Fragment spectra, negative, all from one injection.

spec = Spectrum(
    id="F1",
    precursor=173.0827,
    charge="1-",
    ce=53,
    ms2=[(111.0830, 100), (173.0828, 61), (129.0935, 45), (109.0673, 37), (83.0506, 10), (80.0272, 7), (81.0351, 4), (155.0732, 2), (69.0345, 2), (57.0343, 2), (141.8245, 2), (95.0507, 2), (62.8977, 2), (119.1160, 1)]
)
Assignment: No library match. Formula: undetermined. Precursor loses CO2 to 129.0935, CH2O2 + H2O to 109.0673. Observed at 1.5 min.

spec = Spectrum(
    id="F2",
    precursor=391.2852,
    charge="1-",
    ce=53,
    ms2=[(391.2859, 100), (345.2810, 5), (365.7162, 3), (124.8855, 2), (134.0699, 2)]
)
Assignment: Ion formula probably C24H39O4-. Observed at 1.4 min.

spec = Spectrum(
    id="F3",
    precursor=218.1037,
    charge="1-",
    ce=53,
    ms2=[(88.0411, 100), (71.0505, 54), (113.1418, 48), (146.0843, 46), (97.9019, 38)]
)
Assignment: Tentatively pantothenic acid, CC(C)(CO)C(O)C(=O)NCCC(=O)O (C9H17NO5, [M-H]-). This scan alone may not settle the call. Observed at 1.2 min.
Chance of each structure for C9H17NO5 [M-H]-: pantothenic acid, CC(C)(CO)C(O)C(=O)NCCC(=O)O: 0.69; CC(C)(CO)C(O)C(=O)OCCC(N)=O: 0.06; other: 0.25
Annotated peaks: 71.0505 = C4H7O-; 88.0411 = C3H6NO2-

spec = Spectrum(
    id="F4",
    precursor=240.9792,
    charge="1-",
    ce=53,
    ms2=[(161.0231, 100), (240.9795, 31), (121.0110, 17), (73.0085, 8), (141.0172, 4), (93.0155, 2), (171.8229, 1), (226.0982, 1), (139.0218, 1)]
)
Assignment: Likely formula C7H5F3O4S ([M-H]-, ion C7H4F3O4S-). Class: Organic sulfuric acids and derivatives. Observed at 1.2 min.
Annotated peaks: 121.0110 = C4H3F2O2-; 161.0231 = C7H4F3O- (loss of SO3); 240.9795 = precursor

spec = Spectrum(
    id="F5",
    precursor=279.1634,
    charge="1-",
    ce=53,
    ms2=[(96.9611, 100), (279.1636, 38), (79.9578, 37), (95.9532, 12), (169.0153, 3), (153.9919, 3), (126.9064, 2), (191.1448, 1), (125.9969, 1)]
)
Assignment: Probably not a sample metabolite as such: calcium adduct ion, CaC15H27O2-. Observed at 1.5 min.

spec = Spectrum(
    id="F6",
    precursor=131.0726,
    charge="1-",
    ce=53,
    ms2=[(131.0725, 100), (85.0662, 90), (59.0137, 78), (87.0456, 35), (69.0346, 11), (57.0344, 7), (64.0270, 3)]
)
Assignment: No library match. Formula: undetermined. Observed at 1.4 min.

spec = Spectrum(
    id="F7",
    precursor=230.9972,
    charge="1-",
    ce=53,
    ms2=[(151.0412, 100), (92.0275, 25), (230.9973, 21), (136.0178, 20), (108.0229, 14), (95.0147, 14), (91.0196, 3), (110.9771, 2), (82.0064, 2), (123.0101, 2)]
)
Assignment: Ion formula probably C8H7O6S-. Observed at 1.5 min.
Chance of each structure for C8H8O6S [M-H]-: methyl-4-hydroxybenzoate O-sulfate, COC(=O)c1ccc(OS(=O)(=O)O)cc1: 0.22; Vanillin-4-sulfate, COc1cc(C=O)ccc1OS(=O)(=O)O: 0.04; other: 0.74
Annotated peaks: 92.0275 = C6H4O-•; 95.0147 = C5H3O2-; 108.0229 = C6H4O2-•; 136.0178 = C7H4O3-•; 151.0412 = C8H7O3- (loss of SO3); 230.9973 = precursor

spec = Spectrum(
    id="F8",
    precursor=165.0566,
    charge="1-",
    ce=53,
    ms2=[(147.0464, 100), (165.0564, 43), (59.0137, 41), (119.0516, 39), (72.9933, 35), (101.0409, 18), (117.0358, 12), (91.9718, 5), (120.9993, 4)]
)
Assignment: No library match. Formula: undetermined. Precursor loses H2O to 147.0464, CH2O2 to 119.0516, CH2O2 + H2O to 101.0409. Observed at 1.4 min.

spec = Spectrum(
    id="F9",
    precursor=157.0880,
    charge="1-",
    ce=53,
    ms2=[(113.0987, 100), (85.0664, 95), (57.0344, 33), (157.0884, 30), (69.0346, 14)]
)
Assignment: Ion formula probably C8H13O3-. Observed at 1.2 min.
Chance of each structure for C8H14O3 [M-H]-: 3-Oxooctanoic acid, CCCCCC(=O)CC(=O)O: 0.09; 3-Oxovalproic acid, CCCC(C(=O)O)C(=O)CC: 0.04; other: 0.87
Annotated peaks: 57.0344 = C3H5O-; 69.0346 = C4H5O- (loss of C4H8O2); 85.0664 = C5H9O- (loss of C3H4O2); 157.0884 = precursor

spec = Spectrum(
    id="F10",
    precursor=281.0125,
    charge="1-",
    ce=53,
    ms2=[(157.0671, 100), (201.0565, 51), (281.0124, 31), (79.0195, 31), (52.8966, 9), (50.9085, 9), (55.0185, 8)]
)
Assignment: Ion formula probably C12H9O6S-. Observed at 1.3 min.
Annotated peaks: 55.0185 = C3H3O-; 79.0195 = C5H3O-; 157.0671 = C11H9O-; 201.0565 = C12H9O3- (loss of SO3); 281.0124 = precursor

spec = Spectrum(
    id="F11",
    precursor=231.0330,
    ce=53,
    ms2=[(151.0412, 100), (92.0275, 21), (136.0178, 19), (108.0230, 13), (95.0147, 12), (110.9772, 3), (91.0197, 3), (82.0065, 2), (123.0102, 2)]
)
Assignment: Ion formula probably C9H11O5S-. The spectrum may be mixed. Observed at 1.5 min.
Annotated peaks: 92.0275 = C6H4O-•; 95.0147 = C5H3O2-; 108.0230 = C6H4O2-•; 136.0178 = C7H4O3-•; 151.0412 = C8H7O3- (loss of CH4O2S)

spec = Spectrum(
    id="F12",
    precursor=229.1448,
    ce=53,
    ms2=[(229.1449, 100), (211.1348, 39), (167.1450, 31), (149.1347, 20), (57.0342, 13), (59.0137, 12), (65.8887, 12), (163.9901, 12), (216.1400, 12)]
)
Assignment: Likely formula C12H22O4 ([M-H]-, ion C12H21O4-). Observed at 1.0 min.
Chance of each structure for C12H22O4 [M-H]-: Dodecanedioic acid, O=C(O)CCCCCCCCCCC(=O)O: 0.22; other: 0.78
Annotated peaks: 57.0342 = C3H5O-; 59.0137 = C2H3O2-; 149.1347 = C11H17- (loss of CH4O4); 167.1450 = C11H19O- (loss of CH2O3); 211.1348 = C12H19O3- (loss of H2O); 229.1449 = precursor

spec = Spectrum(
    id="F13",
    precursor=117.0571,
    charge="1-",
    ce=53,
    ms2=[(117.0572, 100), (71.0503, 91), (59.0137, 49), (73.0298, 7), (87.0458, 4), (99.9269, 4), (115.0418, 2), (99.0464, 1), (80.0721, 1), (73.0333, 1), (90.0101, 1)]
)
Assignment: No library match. Formula: undetermined. Observed at 1.4 min.

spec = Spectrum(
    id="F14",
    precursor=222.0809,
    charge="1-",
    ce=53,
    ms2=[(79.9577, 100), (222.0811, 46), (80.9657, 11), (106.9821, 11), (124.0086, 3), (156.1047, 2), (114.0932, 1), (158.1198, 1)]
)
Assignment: Reads as inorganic or metal-containing ion. Observed at 1.1 min.

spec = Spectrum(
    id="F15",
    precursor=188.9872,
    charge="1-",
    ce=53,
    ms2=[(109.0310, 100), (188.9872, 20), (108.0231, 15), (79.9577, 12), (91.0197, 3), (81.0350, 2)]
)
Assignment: Likely formula C6H6O5S ([M-H]-, ion C6H5O5S-). Observed at 1.6 min.

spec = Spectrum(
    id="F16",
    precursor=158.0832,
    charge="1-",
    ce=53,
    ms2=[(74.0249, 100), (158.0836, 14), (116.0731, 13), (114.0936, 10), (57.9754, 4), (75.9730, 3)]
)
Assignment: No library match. Formula: undetermined. Precursor loses C2H2O to 116.0731. Observed at 1.4 min.

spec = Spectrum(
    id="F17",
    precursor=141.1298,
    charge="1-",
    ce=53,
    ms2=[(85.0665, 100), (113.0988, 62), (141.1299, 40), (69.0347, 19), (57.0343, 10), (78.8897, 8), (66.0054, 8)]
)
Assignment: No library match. Formula: undetermined. Precursor loses C2H4 to 113.0988. Observed at 1.2 min.

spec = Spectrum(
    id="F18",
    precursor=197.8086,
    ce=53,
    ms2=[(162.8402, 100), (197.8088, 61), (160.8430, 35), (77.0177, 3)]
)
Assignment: Reads as inorganic or metal-containing ion. This scan alone may not settle the call. Observed at 1.1 min.

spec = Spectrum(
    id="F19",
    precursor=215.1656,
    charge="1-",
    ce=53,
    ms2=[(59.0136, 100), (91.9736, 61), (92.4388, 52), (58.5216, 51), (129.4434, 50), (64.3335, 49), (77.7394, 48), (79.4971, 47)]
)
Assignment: Likely formula C12H24O3 ([M-H]-, ion C12H23O3-). Some main peaks are unassigned, so the spectrum may be mixed. Observed at 1.3 min.

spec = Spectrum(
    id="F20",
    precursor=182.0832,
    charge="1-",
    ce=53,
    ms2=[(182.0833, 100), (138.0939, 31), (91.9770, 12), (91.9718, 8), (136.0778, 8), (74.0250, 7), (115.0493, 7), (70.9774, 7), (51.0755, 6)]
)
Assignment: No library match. Formula: undetermined. Precursor loses CO2 to 138.0939, CH2O2 to 136.0778. Observed at 1.5 min.

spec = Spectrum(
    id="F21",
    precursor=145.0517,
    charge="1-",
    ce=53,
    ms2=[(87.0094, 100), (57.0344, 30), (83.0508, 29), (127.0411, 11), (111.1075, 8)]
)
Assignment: Ion formula probably C6H9O4-. Observed at 1.4 min.
Annotated peaks: 57.0344 = C3H5O- (loss of C3H4O3); 83.0508 = C5H7O- (loss of CH2O3); 87.0094 = C3H3O3- (loss of C3H6O); 127.0411 = C6H7O3- (loss of H2O)

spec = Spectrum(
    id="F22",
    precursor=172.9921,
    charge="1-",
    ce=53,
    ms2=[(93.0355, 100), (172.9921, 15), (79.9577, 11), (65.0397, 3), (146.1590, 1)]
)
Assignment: Likely formula C6H6O4S ([M-H]-, ion C6H5O4S-). Observed at 1.1 min.
Chance of each structure for C6H6O4S [M-H]-: O-phenolsulfonic acid, O=S(=O)(O)c1ccccc1O: 0.20; Phenylsulfate, O=S(=O)(O)Oc1ccccc1: 0.18; Phenolsulfonic acid, O=S(=O)(O)c1ccc(O)cc1: 0.09; m-Phenolsulfonic acid, O=S(=O)(O)c1cccc(O)c1: 0.09; 4-oxocyclohexa-1,5-diene-1-sulfonic acid, O=C1C=CC(S(=O)(=O)O)=CC1: 0.08; other: 0.36
Annotated peaks: 93.0355 = C6H5O- (loss of SO3); 172.9921 = precursor

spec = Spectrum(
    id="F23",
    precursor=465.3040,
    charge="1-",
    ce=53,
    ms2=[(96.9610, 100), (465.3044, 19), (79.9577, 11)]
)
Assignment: Likely cholesterol sulfate, CC(C)CCCC(C)C1CCC2C3CC=C4CC(OS(=O)(=O)O)CCC4(C)C3CCC12C or a close isomer (C27H46O4S, [M-H]-). Class: Steroids and steroid derivatives. Observed at 1.5 min.
Chance of each structure for C27H46O4S [M-H]-: cholesterol sulfate, CC(C)CCCC(C)C1CCC2C3CC=C4CC(OS(=O)(=O)O)CCC4(C)C3CCC12C: 0.26; other: 0.74
Annotated peaks: 96.9610 = HO4S-; 465.3044 = precursor

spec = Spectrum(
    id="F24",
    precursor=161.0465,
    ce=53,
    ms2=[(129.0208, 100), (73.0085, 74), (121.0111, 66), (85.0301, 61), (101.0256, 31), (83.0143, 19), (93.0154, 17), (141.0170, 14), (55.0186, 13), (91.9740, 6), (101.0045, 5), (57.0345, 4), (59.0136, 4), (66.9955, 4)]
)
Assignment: Ion formula probably C7H5N4O-. This scan alone may not settle the call. The spectrum may be mixed. Observed at 1.5 min.

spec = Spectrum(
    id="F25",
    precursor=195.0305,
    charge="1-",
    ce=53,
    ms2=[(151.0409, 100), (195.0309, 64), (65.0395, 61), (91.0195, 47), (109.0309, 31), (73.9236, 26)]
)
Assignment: Likely formula C9H8O5 ([M-H]-, ion C9H7O5-). Observed at 1.3 min.
Chance of each structure for C9H8O5 [M-H]-: (3-carboxyoxyphenyl) acetate, CC(=O)Oc1cccc(OC(=O)O)c1: 0.16; other: 0.84
Annotated peaks: 65.0395 = C5H5-; 151.0409 = C8H7O3- (loss of CO2); 195.0309 = precursor

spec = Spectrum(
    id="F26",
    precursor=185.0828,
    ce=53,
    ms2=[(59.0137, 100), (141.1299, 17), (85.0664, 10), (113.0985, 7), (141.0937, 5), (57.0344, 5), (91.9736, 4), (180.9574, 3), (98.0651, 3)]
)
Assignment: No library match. Formula: undetermined. The spectrum may be mixed. Observed at 1.3 min.

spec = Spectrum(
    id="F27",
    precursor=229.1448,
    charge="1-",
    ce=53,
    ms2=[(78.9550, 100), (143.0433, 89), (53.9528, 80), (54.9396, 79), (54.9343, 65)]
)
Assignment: Ion formula probably C12H21O4-. This scan alone may not settle the call. Some main peaks are unassigned, so the spectrum may be mixed. Observed at 1.4 min.

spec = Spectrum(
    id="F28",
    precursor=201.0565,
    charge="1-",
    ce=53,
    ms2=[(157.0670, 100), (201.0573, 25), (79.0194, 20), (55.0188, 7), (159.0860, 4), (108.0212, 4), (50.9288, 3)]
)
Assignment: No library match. Formula: undetermined. Precursor loses CO2 to 157.0670. Observed at 1.2 min.

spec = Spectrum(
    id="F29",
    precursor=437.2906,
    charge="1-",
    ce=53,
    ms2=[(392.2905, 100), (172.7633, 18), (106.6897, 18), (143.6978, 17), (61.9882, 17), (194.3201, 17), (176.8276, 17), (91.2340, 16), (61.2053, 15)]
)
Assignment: Composition C25H41O6-; not identified further. This scan alone may not settle the call. Some main peaks are unassigned, so the spectrum may be mixed. Observed at 1.4 min.

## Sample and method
Organism: Rattus norvegicus
Instrument: Thermo Q Exactive Orbitrap
Preparation in this study: Serum (100 µL) extracted with cold methanol/acetone/acetonitrile (1:1:1), dried, reconstituted in methanol/acetonitrile; ZIC-HILIC LC-HRMS on Q Exactive Orbitrap, data-dependent MS2, Compound Discoverer.
This injection: dose: 15 mg/kg/day; material: serum; time: 3 weeks treatment; treatment: fluoxetine; health: chronic social isolation (depression model)
Data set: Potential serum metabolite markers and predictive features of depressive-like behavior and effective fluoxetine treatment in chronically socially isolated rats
